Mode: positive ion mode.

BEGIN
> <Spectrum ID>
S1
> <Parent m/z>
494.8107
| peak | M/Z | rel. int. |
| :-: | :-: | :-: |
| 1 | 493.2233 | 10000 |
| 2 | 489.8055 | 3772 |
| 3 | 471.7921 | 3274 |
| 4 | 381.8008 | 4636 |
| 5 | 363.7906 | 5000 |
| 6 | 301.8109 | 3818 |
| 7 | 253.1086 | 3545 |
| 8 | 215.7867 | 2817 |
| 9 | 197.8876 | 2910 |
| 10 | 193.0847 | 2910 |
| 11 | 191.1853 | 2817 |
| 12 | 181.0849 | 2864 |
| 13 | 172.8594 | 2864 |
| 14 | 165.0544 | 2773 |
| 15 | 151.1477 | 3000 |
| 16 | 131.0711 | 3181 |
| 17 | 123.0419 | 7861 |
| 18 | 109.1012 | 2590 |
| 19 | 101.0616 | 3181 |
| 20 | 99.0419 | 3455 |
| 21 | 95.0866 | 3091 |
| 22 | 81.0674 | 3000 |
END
Fragments with one fitting formula: 151.1477 C11H19+, 131.0711 C6H11O3+, 109.1012 C8H13+, 95.0866 C7H11+. Retention time: 9.5 min.

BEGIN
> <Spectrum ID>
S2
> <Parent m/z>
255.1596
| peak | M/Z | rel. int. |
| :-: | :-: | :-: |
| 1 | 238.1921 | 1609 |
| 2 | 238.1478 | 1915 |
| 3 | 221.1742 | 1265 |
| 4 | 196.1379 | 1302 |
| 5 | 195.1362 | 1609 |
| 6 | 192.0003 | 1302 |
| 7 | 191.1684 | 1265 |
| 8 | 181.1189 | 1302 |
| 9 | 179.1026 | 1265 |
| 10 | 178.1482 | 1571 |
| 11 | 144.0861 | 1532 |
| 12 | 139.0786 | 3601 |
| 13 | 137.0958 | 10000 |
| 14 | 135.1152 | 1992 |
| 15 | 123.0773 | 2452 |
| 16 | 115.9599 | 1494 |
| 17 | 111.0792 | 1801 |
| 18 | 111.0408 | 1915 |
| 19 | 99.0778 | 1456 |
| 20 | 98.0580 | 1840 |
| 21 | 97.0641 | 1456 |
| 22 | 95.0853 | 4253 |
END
Best ion formula, uncertain: C14H23O4+. Some main peaks are unassigned, so the spectrum may be mixed. Retention time: 9.5 min.

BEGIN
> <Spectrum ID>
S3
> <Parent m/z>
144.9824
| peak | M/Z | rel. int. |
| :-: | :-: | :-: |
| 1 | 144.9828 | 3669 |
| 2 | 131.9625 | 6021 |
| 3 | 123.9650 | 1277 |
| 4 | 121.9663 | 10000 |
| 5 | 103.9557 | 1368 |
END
Reads as inorganic or metal-containing ion. Retention time: 9.5 min.

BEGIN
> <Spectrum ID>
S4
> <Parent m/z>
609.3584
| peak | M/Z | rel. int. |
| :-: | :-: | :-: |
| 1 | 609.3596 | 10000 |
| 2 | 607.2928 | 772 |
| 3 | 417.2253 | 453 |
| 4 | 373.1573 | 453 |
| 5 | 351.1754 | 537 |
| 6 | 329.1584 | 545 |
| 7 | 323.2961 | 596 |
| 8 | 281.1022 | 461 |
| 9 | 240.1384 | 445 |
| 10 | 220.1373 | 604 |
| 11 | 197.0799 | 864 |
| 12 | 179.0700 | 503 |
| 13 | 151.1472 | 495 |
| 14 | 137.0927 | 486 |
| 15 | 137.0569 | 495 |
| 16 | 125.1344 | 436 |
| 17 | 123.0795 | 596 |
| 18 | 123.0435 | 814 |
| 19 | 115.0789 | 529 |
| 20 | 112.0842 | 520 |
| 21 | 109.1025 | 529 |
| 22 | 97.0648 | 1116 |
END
Best ion formula, uncertain: C31H54NaO10+. A better scan would help confirm this. Retention time: 9.5 min.

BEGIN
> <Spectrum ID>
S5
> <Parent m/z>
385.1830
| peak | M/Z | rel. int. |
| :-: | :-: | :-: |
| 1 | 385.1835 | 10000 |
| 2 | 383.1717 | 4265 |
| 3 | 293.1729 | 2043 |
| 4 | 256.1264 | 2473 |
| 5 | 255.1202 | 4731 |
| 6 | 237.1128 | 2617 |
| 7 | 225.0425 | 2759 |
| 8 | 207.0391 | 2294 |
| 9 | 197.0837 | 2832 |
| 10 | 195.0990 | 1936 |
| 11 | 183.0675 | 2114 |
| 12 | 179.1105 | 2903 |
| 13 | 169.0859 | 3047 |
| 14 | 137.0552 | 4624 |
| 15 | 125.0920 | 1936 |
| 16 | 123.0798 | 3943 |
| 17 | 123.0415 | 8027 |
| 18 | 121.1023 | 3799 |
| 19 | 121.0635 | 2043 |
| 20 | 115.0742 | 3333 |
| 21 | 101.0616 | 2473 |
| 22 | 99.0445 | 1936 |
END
Fragments with one fitting formula: 121.1023 C9H13+, 99.0445 C5H7O2+. Retention time: 9.6 min.

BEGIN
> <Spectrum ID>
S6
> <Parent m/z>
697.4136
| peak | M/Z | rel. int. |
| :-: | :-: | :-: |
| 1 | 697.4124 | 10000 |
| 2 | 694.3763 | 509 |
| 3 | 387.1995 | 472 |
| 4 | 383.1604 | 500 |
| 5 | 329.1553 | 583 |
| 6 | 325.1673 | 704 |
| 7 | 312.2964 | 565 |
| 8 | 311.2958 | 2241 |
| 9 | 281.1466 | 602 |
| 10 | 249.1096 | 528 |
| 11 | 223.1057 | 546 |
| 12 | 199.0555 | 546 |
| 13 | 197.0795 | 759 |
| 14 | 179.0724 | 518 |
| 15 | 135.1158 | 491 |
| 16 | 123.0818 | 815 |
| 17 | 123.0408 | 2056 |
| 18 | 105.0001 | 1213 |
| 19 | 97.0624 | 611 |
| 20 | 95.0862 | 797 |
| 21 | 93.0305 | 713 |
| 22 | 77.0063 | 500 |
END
Fragments with one fitting formula: 95.0862 C7H11+. Retention time: 9.6 min.

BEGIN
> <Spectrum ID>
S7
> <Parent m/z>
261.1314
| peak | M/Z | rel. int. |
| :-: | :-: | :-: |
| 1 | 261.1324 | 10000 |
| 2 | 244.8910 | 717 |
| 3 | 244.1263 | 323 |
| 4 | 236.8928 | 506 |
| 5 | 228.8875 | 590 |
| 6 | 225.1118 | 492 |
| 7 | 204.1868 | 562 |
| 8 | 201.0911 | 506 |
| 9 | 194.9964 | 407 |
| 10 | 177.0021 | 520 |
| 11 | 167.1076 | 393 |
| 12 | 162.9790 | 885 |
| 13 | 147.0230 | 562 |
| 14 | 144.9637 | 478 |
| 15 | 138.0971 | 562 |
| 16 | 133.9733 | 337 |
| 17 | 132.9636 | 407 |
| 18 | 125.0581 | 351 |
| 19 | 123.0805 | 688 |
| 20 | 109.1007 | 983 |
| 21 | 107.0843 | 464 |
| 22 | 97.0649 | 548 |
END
Fragments with one fitting formula: 109.1007 C8H13+. Retention time: 9.7 min.

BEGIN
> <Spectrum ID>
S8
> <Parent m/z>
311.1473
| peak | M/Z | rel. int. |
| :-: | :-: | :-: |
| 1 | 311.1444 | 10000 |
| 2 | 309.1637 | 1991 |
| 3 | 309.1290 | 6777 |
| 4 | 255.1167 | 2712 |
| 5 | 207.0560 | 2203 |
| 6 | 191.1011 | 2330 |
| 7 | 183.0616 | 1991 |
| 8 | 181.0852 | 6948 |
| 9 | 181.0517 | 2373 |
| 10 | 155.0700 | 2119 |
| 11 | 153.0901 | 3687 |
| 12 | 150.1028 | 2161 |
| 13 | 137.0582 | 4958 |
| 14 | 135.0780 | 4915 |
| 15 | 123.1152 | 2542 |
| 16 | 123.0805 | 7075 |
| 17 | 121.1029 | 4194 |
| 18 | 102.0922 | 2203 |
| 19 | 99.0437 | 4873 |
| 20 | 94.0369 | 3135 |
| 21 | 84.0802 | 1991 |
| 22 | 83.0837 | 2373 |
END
Fragments with one fitting formula: 102.0922 C5H12NO+, 84.0802 C5H10N+. Retention time: 9.7 min.

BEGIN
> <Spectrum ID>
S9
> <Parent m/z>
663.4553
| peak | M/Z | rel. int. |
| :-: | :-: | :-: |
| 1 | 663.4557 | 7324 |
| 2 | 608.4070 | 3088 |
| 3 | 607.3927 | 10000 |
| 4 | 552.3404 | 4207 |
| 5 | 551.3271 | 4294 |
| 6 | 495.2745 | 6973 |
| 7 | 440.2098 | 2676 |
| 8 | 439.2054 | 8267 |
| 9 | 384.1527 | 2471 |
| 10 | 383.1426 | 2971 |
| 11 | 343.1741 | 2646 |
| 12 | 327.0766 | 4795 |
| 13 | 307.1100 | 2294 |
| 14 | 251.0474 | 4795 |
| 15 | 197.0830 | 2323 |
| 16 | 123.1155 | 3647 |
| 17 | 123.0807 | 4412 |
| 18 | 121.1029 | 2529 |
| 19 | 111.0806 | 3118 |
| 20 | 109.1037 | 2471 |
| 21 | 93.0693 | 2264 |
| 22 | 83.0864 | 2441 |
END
C42H64O4P+; most likely C42H63O4P as [M+H]+. No structure assigned. Class: Organic phosphoric acids and derivatives. Retention time: 9.7 min.
Fragment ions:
  83.0864: C6H11+
  93.0693: C7H9+
  111.0806: C7H11O+
  123.0807: C8H11O+
  251.0474: C12H12O4P+
  307.1100: C16H20O4P+
  327.0766: C18H16O4P+
  383.1426: C22H24O4P+
  439.2054: C26H32O4P+
  551.3271: C34H48O4P+
  552.3404: C34H49O4P+•
  607.3927: C38H56O4P+ loss of C4H8
Candidates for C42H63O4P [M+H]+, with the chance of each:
  Tris(2,4-di-tert-butylphenyl)phosphate, CC(C)(C)c1ccc(OP(=O)(Oc2ccc(C(C)(C)C)cc2C(C)(C)C)Oc2ccc(C(C)(C)C)cc2C(C)(C)C)c(C(C)(C)C)c1: 20%
  tris(2,6-ditert-butylphenyl) phosphate, CC(C)(C)c1cccc(C(C)(C)C)c1OP(=O)(Oc1c(C(C)(C)C)cccc1C(C)(C)C)Oc1c(C(C)(C)C)cccc1C(C)(C)C: 3%
  none of these: 77%

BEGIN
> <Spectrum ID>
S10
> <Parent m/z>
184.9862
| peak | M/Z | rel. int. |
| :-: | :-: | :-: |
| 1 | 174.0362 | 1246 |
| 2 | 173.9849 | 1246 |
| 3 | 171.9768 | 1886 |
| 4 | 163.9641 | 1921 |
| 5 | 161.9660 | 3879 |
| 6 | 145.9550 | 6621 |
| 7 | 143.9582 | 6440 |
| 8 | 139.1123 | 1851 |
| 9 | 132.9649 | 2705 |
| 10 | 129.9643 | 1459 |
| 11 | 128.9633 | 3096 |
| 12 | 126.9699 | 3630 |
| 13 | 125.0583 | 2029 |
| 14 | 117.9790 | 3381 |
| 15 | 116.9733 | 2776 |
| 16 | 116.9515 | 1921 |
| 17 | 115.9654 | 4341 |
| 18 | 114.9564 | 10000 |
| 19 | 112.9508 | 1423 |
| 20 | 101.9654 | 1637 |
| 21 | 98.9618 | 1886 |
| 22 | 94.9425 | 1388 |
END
Reads as inorganic or metal-containing ion. Retention time: 9.8 min.

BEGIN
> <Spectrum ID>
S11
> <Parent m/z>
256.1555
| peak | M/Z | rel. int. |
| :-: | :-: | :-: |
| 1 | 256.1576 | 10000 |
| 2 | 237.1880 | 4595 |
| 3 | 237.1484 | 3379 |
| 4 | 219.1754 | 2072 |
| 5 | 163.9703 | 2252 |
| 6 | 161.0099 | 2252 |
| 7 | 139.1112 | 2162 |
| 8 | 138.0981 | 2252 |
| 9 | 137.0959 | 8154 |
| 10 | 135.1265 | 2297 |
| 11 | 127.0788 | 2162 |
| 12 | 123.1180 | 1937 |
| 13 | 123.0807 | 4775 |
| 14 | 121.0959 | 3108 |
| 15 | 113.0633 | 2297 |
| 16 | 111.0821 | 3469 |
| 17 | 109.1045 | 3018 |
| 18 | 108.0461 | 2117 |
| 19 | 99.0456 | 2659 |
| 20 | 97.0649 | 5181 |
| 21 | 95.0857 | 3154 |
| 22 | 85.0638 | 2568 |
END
Fragments with one fitting formula: 123.1180 C9H15+, 95.0857 C7H11+. Formula candidates: C13H22NO4+ (score 0.09, explains 30%). Retention time: 9.8 min.

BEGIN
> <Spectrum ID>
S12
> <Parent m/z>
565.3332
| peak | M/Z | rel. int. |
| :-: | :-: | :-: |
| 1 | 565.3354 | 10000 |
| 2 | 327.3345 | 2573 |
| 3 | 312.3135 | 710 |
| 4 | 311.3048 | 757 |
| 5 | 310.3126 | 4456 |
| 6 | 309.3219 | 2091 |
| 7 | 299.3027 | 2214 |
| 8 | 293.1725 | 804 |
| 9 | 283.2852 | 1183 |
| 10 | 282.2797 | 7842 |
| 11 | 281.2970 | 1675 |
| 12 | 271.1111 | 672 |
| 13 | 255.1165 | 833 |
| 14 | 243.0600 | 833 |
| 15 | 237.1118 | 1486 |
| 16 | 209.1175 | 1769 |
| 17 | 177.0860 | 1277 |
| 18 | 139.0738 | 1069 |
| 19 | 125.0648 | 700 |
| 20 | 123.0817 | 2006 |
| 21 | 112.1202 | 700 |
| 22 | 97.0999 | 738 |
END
Fragments with one fitting formula: 123.0817 C8H11O+. Retention time: 9.8 min.

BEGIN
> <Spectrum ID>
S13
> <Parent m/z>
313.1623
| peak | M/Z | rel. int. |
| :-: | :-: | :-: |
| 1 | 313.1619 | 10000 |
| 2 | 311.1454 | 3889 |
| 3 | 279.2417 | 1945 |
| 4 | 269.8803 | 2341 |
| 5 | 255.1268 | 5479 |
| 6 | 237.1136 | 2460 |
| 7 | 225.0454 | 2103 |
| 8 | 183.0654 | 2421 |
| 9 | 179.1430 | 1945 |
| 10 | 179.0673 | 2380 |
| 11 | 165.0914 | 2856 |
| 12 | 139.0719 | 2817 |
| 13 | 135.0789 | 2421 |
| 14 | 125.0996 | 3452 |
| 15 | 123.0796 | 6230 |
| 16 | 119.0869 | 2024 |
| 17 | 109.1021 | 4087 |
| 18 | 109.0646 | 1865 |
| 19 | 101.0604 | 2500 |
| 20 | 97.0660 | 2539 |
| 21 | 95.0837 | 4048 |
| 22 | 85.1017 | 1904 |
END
Best ion formula, uncertain: C14H26NaO6+. The call may need more than this one scan. Retention time: 9.9 min.

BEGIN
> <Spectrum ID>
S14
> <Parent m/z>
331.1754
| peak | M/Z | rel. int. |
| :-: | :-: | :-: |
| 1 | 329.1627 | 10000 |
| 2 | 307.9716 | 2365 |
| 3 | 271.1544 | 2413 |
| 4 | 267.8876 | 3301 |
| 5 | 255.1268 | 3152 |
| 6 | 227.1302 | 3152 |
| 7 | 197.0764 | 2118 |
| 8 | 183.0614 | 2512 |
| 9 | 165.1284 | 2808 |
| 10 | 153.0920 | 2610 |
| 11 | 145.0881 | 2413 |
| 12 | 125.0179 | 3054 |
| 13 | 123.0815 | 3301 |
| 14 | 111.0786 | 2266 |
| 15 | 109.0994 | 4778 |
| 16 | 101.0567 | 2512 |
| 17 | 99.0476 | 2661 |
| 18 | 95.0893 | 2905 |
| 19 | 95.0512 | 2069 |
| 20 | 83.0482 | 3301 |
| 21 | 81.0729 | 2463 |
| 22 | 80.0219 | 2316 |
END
Best ion formula, uncertain: C16H27O7+. This ion alone may not settle the call. Some main peaks are unassigned, so the spectrum may be mixed. Retention time: 9.9 min.

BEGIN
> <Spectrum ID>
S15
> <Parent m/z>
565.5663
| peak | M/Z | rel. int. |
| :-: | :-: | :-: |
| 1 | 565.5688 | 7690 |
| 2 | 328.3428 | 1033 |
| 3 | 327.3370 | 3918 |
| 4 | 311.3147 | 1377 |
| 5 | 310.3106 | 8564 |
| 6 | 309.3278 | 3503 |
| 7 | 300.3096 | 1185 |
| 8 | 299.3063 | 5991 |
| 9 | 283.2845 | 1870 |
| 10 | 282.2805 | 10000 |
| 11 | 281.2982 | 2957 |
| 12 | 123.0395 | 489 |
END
[M+H]+ of C36H72N2O2; probably N-[2-(hexadecanoylamino)ethyl]octadecanamide, CCCCCCCCCCCCCCCCCC(=O)NCCNC(=O)CCCCCCCCCCCCCCC or a near isomer. Retention time: 9.9 min.
Fragment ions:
  282.2805: C18H36NO+
  299.3063: C18H39N2O+
  309.3278: C20H41N2+
  310.3106: C20H40NO+
  327.3370: C20H43N2O+
  565.5688: C36H73N2O2+ precursor
Candidates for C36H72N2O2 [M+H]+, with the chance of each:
  N-[2-(hexadecanoylamino)ethyl]octadecanamide, CCCCCCCCCCCCCCCCCC(=O)NCCNC(=O)CCCCCCCCCCCCCCC: 72%
  none of these: 28%

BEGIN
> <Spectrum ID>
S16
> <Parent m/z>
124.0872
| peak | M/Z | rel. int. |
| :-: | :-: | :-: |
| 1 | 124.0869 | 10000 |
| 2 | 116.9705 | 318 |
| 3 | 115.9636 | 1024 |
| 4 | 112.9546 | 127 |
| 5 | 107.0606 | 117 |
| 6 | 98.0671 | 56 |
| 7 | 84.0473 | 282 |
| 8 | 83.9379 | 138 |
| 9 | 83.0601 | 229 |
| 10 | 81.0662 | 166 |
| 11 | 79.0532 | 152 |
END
The ion is C6H10N3+. A better scan would help confirm this. Retention time: 10.0 min.

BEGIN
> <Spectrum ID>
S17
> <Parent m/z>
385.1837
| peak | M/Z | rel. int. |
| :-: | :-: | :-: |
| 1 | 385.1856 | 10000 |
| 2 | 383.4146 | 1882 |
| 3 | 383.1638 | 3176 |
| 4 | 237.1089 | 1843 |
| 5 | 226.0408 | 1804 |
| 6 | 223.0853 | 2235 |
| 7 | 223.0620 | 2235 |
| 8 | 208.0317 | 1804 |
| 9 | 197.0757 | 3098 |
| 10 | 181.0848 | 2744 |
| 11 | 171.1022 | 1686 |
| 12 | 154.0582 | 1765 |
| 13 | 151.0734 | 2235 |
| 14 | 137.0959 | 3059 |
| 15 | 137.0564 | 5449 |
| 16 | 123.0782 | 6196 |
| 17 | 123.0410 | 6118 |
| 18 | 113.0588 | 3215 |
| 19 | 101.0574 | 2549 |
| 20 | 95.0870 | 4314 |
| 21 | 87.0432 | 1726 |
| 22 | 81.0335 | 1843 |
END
Best ion formula, uncertain: C19H29O8+. A better scan would help confirm this. Some main peaks are unassigned, so the spectrum may be mixed. Retention time: 10.0 min.

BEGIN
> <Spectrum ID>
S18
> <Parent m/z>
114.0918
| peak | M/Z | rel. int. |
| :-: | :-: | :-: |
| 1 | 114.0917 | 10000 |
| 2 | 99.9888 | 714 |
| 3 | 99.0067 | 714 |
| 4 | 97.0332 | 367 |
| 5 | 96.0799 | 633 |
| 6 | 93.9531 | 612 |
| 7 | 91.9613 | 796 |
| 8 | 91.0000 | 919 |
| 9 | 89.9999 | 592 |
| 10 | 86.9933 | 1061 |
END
The ion is C6H12NO+. Retention time: 10.0 min.

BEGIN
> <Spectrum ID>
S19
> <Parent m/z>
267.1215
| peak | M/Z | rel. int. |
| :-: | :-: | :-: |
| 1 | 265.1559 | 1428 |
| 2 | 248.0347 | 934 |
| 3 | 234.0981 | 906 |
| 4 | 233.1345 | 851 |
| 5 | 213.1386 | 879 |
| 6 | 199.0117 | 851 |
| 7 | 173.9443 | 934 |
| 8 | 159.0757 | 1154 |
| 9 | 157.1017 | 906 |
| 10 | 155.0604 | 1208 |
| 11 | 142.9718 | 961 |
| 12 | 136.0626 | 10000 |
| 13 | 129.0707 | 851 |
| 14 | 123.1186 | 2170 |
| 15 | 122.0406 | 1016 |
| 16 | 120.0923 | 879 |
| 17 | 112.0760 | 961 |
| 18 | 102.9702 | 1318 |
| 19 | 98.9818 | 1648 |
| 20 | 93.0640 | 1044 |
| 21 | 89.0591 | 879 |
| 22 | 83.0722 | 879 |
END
C10H15N6O3+; most likely C10H14N6O3 as [M+H]+. No structure assigned. A better scan would help confirm this. Retention time: 10.0 min.
Fragment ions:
  89.0591: C4H9O2+
  112.0760: C6H10NO+
  136.0626: C5H6N5+

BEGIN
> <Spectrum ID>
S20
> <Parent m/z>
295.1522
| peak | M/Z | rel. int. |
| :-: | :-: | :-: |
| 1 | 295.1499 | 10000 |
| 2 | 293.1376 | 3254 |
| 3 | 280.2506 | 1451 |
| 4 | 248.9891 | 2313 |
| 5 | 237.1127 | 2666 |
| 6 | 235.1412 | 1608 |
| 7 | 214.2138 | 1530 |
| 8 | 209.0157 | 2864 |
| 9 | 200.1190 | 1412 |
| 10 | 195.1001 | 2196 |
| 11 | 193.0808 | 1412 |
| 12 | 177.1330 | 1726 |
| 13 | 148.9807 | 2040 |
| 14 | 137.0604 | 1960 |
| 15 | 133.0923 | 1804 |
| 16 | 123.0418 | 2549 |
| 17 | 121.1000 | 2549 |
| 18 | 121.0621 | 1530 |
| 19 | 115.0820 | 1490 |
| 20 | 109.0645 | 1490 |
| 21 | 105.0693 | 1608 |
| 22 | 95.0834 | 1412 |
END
Best ion formula, uncertain: C14H24NaO5+. Retention time: 10.0 min.

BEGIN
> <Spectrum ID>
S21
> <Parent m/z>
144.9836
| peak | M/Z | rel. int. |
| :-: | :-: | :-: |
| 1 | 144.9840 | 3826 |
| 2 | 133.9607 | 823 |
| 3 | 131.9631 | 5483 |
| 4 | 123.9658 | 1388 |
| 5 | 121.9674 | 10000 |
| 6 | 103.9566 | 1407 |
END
Reads as inorganic or metal-containing ion. Retention time: 10.0 min.

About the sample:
Species: Eggerthella lenta
Acquired on: maXis
Preparation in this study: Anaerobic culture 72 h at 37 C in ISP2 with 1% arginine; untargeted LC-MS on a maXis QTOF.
Run details: method: maXis; setting: anaerobic, 37 C; time: 72 h; medium: ISP2 with 1% arginine; strain: 28B
Dataset: UCSF E lenta cultures of 30 isolates
Tags: culture
